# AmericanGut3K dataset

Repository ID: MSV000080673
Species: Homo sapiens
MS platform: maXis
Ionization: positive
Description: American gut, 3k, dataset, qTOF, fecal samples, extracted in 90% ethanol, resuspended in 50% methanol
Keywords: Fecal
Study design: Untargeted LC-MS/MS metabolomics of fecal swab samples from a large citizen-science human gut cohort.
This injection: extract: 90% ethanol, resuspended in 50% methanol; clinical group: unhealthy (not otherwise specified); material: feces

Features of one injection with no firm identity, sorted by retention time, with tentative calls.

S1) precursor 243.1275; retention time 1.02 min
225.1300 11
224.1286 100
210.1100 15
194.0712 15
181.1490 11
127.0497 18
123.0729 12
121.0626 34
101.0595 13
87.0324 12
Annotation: No confident match or formula.

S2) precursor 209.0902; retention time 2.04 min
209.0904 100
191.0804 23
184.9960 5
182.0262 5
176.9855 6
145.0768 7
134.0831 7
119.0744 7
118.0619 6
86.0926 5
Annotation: Losses from the precursor: H2O to 191.0804.

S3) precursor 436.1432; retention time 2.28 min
419.1351 12
418.1363 43
401.1258 20
400.1233 100 C17H22NO10+
340.0998 31
280.0815 24
256.0803 11 C11H14NO6+
238.0713 23 C11H12NO5+
196.0581 14
179.0421 15
Annotation: Likely formula C17H25NO12 ([M+H]+, ion C17H26NO12+). This scan alone may not settle the call.
Ranked candidates for C17H25NO12 [M+H]+: CC(=O)NC1C(O)CC(O)(C(=O)O)OC1C(OC(C)=O)C(COC(C)=O)OC(C)=O (0.09) | CC(=O)NC1C(OC(C)=O)CC(O)(C(=O)O)OC1C(OC(C)=O)C(O)COC(C)=O (0.03) | other (0.88)
